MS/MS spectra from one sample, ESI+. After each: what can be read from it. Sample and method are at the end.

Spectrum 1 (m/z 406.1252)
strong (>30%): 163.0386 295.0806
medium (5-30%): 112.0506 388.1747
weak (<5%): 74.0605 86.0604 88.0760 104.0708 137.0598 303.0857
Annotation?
Tentative composition C18H20N3O8+. (p = 0.63). Eluted at 116 s.
Assigned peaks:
  88.0760 = C4H10NO+
  112.0506 = C4H6N3O+
  163.0386 = C9H7O3+
  295.0806 = C14H15O7+

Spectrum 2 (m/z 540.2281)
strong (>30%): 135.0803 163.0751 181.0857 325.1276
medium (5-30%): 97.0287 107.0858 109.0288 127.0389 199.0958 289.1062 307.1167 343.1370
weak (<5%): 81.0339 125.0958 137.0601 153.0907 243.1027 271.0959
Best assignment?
C22H38NO14+; most likely C22H34O14 as [M+NH4]+. No structure assigned. (p = 0.89). Eluted at 237 s.
Assigned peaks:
  97.0287 = C5H5O2+
  107.0858 = C8H11+
  109.0288 = C6H5O2+
  127.0389 = C6H7O3+
  135.0803 = C9H11O+
  153.0907 = C9H13O2+
  163.0751 = C10H11O2+
  181.0857 = C10H13O3+
  199.0958 = C10H15O4+
  289.1062 = C16H17O5+

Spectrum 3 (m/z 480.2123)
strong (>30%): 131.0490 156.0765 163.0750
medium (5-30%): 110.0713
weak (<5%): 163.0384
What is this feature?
Tentative composition C26H30N3O6+. This ion alone may not settle the call. (p = 0.52). Eluted at 235 s.
Assigned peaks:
  110.0713 = C5H8N3+
  131.0490 = C9H7O+
  156.0765 = C6H10N3O2+
  163.0750 = C10H11O2+

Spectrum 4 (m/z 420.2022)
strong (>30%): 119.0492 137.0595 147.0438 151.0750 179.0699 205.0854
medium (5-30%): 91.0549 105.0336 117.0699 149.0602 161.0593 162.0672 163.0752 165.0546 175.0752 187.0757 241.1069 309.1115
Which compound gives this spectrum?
Tentative composition C22H30NO7+. (p = 0.81). Eluted at 229 s.
Assigned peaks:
  91.0549 = C7H7+
  105.0336 = C7H5O+
  117.0699 = C9H9+
  119.0492 = C8H7O+
  137.0595 = C8H9O2+
  147.0438 = C9H7O2+
  149.0602 = C9H9O2+
  151.0750 = C9H11O2+
  161.0593 = C10H9O2+
  162.0672 = C10H10O2+•
  163.0752 = C10H11O2+
  165.0546 = C9H9O3+
  175.0752 = C11H11O2+
  179.0699 = C10H11O3+
  187.0757 = C12H11O2+
  205.0854 = C12H13O3+
  241.1069 = C12H17O5+
  309.1115 = C19H17O4+

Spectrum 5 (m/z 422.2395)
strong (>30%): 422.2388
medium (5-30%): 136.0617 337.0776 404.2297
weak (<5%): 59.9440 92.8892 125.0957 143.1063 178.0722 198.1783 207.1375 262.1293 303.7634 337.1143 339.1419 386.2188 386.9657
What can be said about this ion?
C20H32N5O5+; most likely C20H31N5O5 as [M+H]+. No structure assigned. (p = 0.74). Eluted at 211 s.
Assigned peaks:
  125.0957 = C8H13O+
  136.0617 = C5H6N5+
  143.1063 = C8H15O2+
  178.0722 = C7H8N5O+
  207.1375 = C13H19O2+
  262.1293 = C12H16N5O2+
  386.2188 = C20H28N5O3+ (2 H2O lost)
  404.2297 = C20H30N5O4+ (H2O lost)
  422.2388 = precursor

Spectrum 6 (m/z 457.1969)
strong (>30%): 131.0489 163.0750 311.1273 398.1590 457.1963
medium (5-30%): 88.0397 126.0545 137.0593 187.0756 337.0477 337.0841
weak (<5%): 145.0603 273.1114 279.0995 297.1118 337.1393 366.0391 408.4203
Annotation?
C24H29N2O7+; most likely C24H28N2O7 as [M+H]+. No structure assigned. A better scan would help confirm this. (p = 0.76). Eluted at 215 s.
Assigned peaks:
  88.0397 = C3H6NO2+
  126.0545 = C6H8NO2+
  131.0489 = C9H7O+
  137.0593 = C8H9O2+
  163.0750 = C10H11O2+
  187.0756 = C12H11O2+
  273.1114 = C16H17O4+
  311.1273 = C19H19O4+
  398.1590 = C22H24NO6+ (C2H5NO lost)
  457.1963 = precursor

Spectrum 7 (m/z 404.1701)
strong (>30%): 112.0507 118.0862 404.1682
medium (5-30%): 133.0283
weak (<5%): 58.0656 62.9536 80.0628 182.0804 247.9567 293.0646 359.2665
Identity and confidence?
Small ions: 118.0862 C5H12NO2+, 112.0507 C4H6N3O+, 58.0656 C3H8N+. Eluted at 118 s.

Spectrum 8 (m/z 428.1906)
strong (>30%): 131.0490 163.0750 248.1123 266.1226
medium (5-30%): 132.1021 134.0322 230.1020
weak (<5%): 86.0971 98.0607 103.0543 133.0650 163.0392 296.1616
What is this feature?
Ranked ion formulas (unconfirmed): C20H30NO9+ 0.81. If C20H30NO9+: assigned ions: 266.1226 C10H20NO7+, 248.1123 C10H18NO6+, 230.1020 C10H16NO5+, 163.0750 C10H11O2+, 163.0392 C9H7O3+, 131.0490 C9H7O+. Eluted at 117 s.

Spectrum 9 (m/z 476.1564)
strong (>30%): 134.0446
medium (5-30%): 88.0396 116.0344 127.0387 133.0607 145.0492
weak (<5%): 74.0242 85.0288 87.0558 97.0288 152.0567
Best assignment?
Small ions: 127.0387 C6H7O3+, 116.0344 C4H6NO3+, 88.0396 C3H6NO2+. Eluted at 113 s.

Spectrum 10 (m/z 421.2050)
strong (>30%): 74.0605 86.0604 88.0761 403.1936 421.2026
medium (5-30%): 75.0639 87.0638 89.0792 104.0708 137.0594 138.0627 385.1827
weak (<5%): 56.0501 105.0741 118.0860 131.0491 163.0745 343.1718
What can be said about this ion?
Small ions: 104.0708 C4H10NO2+, 88.0761 C4H10NO+, 86.0604 C4H8NO+, 74.0605 C3H8NO+. Ranked ion formulas (unconfirmed): C18H30N4NaO6+ 0.22. Eluted at 116 s.

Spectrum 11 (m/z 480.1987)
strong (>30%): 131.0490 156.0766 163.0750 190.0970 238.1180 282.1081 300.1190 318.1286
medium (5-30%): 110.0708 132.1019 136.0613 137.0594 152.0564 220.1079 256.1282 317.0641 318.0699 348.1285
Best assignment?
Small ions: 156.0766 C6H10N3O2+, 132.1019 C6H14NO2+, 110.0708 C5H8N3+. Eluted at 117 s.

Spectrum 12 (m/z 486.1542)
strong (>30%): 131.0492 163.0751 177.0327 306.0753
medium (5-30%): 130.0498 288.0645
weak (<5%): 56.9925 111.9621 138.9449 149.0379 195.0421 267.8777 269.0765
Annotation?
Small ions: 130.0498 C5H8NO3+. Ranked ion formulas (unconfirmed): C20H28N3O9S+ 0.12. Eluted at 208 s.

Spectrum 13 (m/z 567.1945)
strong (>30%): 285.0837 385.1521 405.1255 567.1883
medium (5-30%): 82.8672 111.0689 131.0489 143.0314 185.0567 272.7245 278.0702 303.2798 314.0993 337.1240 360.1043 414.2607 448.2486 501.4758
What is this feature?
C27H32N2NaO10+; most likely C27H32N2O10 as [M+Na]+. No structure assigned. This ion alone may not settle the call. (p = 0.85). Eluted at 180 s.
Assigned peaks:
  131.0489 = C9H7O+
  143.0314 = C4H8NaO4+
  185.0567 = C10H10NaO2+
  285.0837 = C13H14N2NaO4+
  314.0993 = C15H17NNaO5+
  337.1240 = C12H21N2O9+
  360.1043 = C16H19NNaO7+
  385.1521 = C22H22N2NaO3+
  405.1255 = C17H22N2NaO8+
  567.1883 = precursor

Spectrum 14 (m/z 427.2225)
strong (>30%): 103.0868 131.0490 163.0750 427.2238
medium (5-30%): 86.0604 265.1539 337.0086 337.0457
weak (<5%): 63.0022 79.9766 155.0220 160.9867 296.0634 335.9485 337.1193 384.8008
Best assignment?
Tentative composition C24H31N2O5+. (p = 0.79). Eluted at 216 s.
Assigned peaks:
  86.0604 = C4H8NO+
  103.0868 = C4H11N2O+
  131.0490 = C9H7O+
  163.0750 = C10H11O2+
  265.1539 = C14H21N2O3+
  427.2238 = precursor

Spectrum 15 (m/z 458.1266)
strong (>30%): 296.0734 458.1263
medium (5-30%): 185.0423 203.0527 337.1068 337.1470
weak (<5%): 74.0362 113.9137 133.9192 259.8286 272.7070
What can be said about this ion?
Losses from the precursor: C6H10O5 to 296.0734. Ranked ion formulas (unconfirmed): C23H24NO7S+ 0.47. Eluted at 193 s.

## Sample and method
Source: Alpinia officinarum
Acquired on: Orbitrap Fusion
Study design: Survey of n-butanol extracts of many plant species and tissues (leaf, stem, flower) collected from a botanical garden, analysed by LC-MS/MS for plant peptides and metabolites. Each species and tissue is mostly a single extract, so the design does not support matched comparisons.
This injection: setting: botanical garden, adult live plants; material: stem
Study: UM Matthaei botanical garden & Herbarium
Keywords: Plant peptides
MassIVE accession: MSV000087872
